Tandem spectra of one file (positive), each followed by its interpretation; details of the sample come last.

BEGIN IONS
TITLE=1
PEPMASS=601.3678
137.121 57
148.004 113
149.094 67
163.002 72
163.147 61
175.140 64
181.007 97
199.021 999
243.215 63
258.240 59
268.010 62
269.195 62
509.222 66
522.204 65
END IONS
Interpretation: Best ion formula, uncertain: C33H54NaO8+. RT = 6.7 min.
Assigned peaks: m/z 149.094 C8H14NaO+; m/z 199.021 C6H8NaO6+

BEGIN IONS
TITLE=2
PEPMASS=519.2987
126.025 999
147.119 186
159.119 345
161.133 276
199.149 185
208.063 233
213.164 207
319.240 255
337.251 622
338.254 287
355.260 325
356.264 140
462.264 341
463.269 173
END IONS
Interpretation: Small ions: 161.133 C12H17+. RT = 4.2 min

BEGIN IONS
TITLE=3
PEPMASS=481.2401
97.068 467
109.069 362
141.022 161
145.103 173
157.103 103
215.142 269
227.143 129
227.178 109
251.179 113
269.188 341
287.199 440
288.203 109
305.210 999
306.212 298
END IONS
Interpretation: Unassigned. RT = 3.9 min

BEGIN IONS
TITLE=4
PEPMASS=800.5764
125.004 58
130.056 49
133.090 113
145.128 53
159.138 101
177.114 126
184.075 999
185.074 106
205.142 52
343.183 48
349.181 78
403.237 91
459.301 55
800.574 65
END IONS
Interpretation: Best ion formula, uncertain: C44H83NO9P+. RT = 9.7 min

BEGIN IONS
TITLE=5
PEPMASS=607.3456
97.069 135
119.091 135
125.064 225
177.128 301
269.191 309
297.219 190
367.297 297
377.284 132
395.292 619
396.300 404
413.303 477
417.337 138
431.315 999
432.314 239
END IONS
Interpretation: Composition C33H51O10+; not identified further. RT = 5.8 min

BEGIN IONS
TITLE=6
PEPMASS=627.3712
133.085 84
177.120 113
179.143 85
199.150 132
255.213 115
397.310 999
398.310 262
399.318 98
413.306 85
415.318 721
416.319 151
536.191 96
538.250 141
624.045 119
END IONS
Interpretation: Composition C33H55O11+; not identified further. RT = 5.7 min

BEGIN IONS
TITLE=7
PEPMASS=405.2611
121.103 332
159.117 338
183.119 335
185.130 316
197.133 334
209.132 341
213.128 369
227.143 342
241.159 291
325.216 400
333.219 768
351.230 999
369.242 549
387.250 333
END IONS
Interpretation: C24H37O5+; most likely C24H36O5 as [M+H]+. No structure assigned. RT = 4.9 min

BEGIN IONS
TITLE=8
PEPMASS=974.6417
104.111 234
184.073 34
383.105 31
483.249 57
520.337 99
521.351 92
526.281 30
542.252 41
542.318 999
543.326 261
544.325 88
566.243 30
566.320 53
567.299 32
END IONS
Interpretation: Best ion formula, uncertain: C48H98NO14P2+. Another ion of the same compound would help confirm this. RT = 6.4 min

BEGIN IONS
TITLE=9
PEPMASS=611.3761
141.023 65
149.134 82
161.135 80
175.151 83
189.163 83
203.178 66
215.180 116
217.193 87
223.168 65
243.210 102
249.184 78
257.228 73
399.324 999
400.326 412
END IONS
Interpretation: Best ion formula, uncertain: C33H55O10+. Another ion of the same compound would help confirm this. RT = 6.2 min

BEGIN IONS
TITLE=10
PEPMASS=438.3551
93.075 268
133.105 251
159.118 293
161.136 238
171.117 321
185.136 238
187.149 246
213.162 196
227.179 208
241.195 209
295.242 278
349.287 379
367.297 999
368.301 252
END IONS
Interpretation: Small ions: 171.117 C13H15+, 159.118 C12H15+. RT = 6.3 min

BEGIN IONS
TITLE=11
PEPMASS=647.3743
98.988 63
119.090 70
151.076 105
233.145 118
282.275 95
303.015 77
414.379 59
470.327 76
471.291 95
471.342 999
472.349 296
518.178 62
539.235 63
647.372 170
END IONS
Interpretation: Composition C34H56NaO10+; not identified further. A better scan would help confirm this. RT = 6.5 min

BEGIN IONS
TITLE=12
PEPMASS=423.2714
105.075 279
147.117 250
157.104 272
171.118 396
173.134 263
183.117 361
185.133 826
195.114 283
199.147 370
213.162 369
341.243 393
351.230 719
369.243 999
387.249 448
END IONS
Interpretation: C24H39O6+; most likely C24H38O6 as [M+H]+. No structure assigned. RT = 4.7 min

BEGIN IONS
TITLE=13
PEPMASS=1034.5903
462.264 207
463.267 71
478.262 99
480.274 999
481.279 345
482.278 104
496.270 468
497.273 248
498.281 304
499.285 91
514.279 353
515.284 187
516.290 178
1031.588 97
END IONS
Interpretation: Best ion formula, uncertain: C46H92N5O16S2+. Another ion of the same compound would help confirm this. RT = 4.2 min

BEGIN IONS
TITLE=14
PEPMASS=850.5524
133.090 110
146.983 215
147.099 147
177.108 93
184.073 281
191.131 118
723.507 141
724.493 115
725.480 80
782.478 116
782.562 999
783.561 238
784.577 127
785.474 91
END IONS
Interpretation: Best ion formula, uncertain: C45H82NNaO10P+. Another ion of the same compound would help confirm this. RT = 10.0 min

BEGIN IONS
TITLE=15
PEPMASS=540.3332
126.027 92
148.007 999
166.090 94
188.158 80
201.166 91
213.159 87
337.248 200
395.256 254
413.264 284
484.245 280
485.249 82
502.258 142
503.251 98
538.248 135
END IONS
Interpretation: Best ion formula, uncertain: C29H50NO6S+. This spectrum alone may not be enough to confirm it. RT = 5.8 min.
Assigned peaks: m/z 148.007 C4H6NO3S+; m/z 166.090 C6H16NO2S+

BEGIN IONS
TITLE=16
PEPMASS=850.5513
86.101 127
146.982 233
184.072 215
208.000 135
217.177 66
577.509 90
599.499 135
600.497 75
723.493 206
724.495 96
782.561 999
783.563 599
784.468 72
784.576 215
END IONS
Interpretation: Best ion formula, uncertain: C45H82NNaO10P+. Another ion of the same compound would help confirm this. RT = 13.2 min

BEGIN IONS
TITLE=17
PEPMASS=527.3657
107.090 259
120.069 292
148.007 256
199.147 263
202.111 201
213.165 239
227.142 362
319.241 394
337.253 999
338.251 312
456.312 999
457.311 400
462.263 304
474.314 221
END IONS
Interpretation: Best ion formula, uncertain: C28H51N2O7+. RT = 4.9 min

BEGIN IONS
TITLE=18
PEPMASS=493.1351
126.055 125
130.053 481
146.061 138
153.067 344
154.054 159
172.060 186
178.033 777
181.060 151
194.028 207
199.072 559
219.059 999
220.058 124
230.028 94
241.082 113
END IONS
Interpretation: C21H25N4O8S+; most likely C21H24N4O8S as [M+H]+. No structure assigned. RT = 3.4 min.
Ranked candidates for C21H24N4O8S [M+H]+: 20% CC(=O)NC(CCC(=O)NC(CSc1cc(O)cc2cccnc12)C(=O)NCC(=O)O)C(=O)O (in silico); 80% not listed
Assigned peaks: m/z 126.055 C6H8NO2+; m/z 130.053 C8H6N2+•; m/z 146.061 C9H8NO+; m/z 154.054 C4H12NO3S+; m/z 172.060 C7H10NO4+; m/z 181.060 C8H9N2O3+; m/z 194.028 C9H8NO2S+; m/z 199.072 C8H11N2O4+; m/z 219.059 C11H11N2OS+; m/z 230.028 C12H8NO2S+; m/z 241.082 C10H13N2O5+

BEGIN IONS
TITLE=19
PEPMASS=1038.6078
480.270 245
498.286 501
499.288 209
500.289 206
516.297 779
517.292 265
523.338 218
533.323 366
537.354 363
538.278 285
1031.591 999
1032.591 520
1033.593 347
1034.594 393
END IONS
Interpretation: Best ion formula, uncertain: C52H93N3NaO12S2+. Another ion of the same compound would help confirm this. Some main peaks are unassigned, so the spectrum may be mixed. RT = 4.7 min

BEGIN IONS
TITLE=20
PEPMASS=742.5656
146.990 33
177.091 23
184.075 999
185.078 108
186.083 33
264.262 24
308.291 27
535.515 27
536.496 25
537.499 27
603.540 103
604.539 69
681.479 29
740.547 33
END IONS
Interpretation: Best ion formula, uncertain: C40H82NNaO7P+. Another ion of the same compound would help confirm this. RT = 8.0 min

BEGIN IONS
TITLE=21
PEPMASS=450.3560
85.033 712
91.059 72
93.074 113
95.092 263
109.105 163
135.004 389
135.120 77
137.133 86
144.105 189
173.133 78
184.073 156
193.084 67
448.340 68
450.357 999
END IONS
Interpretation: Best ion formula, uncertain: C27H48NO4+. Some main peaks are unassigned, so the spectrum may be mixed. RT = 7.4 min

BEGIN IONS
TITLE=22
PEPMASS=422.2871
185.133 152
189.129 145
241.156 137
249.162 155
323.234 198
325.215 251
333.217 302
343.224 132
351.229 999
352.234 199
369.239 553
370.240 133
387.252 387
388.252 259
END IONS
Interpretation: C24H40NO5+; most likely C24H36O5 as [M+NH4]+. No structure assigned. RT = 4.9 min

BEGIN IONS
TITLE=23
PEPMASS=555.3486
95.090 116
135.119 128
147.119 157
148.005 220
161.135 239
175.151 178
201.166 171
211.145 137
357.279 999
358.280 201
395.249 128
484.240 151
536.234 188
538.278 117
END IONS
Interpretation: Best ion formula, uncertain: C26H47N6O7+. This spectrum alone may not be enough to confirm it. RT = 4.9 min

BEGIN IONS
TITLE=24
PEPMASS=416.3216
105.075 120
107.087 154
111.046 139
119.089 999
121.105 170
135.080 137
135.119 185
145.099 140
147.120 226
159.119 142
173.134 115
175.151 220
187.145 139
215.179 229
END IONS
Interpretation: Unassigned. RT = 6.1 min

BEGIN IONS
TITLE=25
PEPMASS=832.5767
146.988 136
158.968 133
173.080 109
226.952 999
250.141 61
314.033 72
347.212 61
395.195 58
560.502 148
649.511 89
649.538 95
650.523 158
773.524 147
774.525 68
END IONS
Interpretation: Best ion formula, uncertain: C46H84NNaO8P+. Another ion of the same compound would help confirm this. Some main peaks are unassigned, so the spectrum may be mixed. RT = 12.1 min

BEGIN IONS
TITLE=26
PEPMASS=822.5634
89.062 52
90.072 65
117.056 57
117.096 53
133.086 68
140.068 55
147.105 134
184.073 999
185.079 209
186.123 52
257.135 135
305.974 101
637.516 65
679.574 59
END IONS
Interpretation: A weak lead: PC 38:6;O, C46H80NO9P, [M+H]+. A better scan would help confirm this. RT = 8.6 min.
Assigned peaks: m/z 147.105 C10H13N+•; m/z 184.073 C5H15NO4P+; m/z 637.516 C35H74O7P+

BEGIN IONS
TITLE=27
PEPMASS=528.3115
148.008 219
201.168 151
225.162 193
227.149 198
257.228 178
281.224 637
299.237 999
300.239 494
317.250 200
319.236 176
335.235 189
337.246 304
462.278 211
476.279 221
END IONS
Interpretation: No confident match or formula. RT = 4.8 min

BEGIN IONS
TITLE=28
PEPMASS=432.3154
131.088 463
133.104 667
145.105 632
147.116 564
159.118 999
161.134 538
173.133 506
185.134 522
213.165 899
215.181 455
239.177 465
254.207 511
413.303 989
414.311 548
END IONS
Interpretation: Small ions: 173.133 C13H17+. RT = 5.5 min

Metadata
Source: Mus musculus
Instrument: maXis 4G
Extract: methanol-water (7:3)
Material: gallbladder
Treatment: PLT bile acid gavage
Dataset: Bile acids gavage experiment
